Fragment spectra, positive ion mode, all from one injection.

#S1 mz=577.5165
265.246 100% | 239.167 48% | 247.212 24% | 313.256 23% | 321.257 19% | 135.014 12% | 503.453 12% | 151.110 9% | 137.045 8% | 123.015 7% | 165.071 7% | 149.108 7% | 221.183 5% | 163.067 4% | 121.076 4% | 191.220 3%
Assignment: Ion formula probably C37H69O4+. This scan alone may not settle the call. Some main peaks are unassigned, so the spectrum may be mixed. It comes off at 1682 s.

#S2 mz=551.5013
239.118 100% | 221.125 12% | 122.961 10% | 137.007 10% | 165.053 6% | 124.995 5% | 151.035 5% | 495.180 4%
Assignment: Ion formula C35H67O4+; adduct and structure open. This scan alone may not settle the call. Some main peaks are unassigned, so the spectrum may be mixed. It comes off at 1685 s.

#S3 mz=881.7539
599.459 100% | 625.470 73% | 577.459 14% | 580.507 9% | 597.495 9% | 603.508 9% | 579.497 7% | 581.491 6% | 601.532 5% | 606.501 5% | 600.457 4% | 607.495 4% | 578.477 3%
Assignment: Ion formula C55H102NaO6+; adduct and structure open. This scan alone may not settle the call. Some main peaks are unassigned, so the spectrum may be mixed. It comes off at 1686 s.

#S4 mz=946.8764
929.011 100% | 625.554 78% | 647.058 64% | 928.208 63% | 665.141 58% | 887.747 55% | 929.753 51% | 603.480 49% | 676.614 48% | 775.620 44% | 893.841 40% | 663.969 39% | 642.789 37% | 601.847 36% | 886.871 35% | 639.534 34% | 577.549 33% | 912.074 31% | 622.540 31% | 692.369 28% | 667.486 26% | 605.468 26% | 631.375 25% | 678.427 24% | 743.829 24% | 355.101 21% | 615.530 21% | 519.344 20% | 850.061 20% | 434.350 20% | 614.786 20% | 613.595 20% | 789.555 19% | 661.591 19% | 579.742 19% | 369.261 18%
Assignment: Ion formula probably C60H116NO6+. It comes off at 1686 s.

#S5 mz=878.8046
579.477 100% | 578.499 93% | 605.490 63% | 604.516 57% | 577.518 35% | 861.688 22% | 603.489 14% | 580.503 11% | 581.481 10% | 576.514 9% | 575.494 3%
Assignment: Ion formula probably C55H106NO6+. The selected precursor is its M+2 isotope peak. It comes off at 1688 s.

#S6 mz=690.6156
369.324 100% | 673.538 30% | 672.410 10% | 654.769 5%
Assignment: Ion formula probably C47H80NO2+. This scan alone may not settle the call. Some main peaks are unassigned, so the spectrum may be mixed. It comes off at 1688 s.

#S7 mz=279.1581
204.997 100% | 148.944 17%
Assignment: Ion formula C16H23O4+; adduct and structure open. This scan alone may not settle the call. Some main peaks are unassigned, so the spectrum may be mixed. It comes off at 1690 s.

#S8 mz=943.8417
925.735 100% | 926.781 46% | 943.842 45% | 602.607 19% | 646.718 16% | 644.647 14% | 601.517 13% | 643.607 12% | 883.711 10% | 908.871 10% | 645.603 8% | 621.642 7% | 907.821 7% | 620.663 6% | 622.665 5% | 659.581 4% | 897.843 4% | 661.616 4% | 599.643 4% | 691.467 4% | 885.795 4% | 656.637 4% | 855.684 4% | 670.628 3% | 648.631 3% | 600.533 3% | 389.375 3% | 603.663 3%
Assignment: Ion formula probably C59H111N2O6+. Another ion of the same compound would help confirm this. It comes off at 1690 s.

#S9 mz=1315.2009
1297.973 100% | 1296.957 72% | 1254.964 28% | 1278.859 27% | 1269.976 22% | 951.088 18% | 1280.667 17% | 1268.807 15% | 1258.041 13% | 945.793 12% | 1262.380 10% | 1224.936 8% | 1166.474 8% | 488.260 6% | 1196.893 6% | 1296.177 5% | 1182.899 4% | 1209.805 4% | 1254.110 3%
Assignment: Ion formula C90H156NO4+; adduct and structure open. Another ion of the same compound would help confirm this. Some main peaks are unassigned, so the spectrum may be mixed. It comes off at 1699 s.

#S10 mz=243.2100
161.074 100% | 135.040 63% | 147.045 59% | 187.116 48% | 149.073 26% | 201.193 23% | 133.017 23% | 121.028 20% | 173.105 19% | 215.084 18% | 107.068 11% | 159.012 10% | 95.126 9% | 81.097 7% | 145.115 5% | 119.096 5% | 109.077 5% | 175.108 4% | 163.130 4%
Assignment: Ion formula C18H27+; adduct and structure open. This scan alone may not settle the call. Some main peaks are unassigned, so the spectrum may be mixed. It comes off at 1700 s.

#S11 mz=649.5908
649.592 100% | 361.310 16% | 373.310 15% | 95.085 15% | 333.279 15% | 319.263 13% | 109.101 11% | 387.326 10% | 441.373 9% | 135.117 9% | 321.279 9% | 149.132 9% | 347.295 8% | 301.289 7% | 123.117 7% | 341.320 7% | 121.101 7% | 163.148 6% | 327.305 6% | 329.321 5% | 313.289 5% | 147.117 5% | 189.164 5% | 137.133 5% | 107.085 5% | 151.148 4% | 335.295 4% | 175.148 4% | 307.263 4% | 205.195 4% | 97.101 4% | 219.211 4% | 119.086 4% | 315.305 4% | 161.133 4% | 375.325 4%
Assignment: A weak lead: CE 18:2, C45H76O2, [M+H]+. Estimated probability 0.51. It comes off at 1701 s.
Peak assignments: 649.592 C45H77O2+ precursor; 441.373 C30H49O2+; 387.326 C26H43O2+; 375.325 C25H43O2+; 373.310 C25H41O2+; 361.310 C24H41O2+; 347.295 C23H39O2+; 341.320 C25H41+; 335.295 C22H39O2+; 333.279 C22H37O2+; 329.321 C24H41+; 327.305 C24H39+; 321.279 C21H37O2+; 319.263 C21H35O2+; 315.305 C23H39+; 313.289 C23H37+; 307.263 C20H35O2+; 301.289 C22H37+; 219.211 C16H27+; 205.195 C15H25+; 189.164 C14H21+; 175.148 C13H19+; 163.148 C12H19+; 161.133 C12H17+; 151.148 C11H19+; 149.132 C11H17+; 147.117 C11H15+; 137.133 C10H17+; 135.117 C10H15+; 123.117 C9H15+; 121.101 C9H13+; 119.086 C9H11+; 109.101 C8H13+; 107.085 C8H11+; 97.101 C7H13+; 95.085 C7H11+

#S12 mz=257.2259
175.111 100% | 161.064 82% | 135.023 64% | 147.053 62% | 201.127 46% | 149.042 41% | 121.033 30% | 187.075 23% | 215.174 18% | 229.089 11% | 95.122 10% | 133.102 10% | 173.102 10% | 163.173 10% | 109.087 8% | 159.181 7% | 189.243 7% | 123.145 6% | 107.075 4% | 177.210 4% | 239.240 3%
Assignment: Ion formula C19H29+; adduct and structure open. This scan alone may not settle the call. Some main peaks are unassigned, so the spectrum may be mixed. It comes off at 1702 s.

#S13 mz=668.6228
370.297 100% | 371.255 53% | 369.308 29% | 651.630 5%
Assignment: Ion formula probably C45H80NO2+. The selected precursor is its M+2 isotope peak. It comes off at 1706 s.

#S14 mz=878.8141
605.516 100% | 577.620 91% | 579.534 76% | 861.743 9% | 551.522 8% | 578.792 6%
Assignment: Ion formula probably C55H108NO6+. It comes off at 1708 s.

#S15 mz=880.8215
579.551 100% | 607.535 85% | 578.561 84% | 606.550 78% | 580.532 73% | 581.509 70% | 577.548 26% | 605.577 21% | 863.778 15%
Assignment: Ion formula probably C55H108NO6+. The selected precursor is its M+2 isotope peak. It comes off at 1711 s.

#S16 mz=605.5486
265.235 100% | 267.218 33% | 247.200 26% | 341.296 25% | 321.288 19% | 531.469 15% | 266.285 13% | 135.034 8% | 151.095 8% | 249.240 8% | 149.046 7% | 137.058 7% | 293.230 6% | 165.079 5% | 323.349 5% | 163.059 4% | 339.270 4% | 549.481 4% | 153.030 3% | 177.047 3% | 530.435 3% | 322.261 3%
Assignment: Ion formula C39H73O4+; adduct and structure open. This scan alone may not settle the call. Some main peaks are unassigned, so the spectrum may be mixed. It comes off at 1713 s.

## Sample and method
Mass spectrometer: LTQ Velos ETD
Study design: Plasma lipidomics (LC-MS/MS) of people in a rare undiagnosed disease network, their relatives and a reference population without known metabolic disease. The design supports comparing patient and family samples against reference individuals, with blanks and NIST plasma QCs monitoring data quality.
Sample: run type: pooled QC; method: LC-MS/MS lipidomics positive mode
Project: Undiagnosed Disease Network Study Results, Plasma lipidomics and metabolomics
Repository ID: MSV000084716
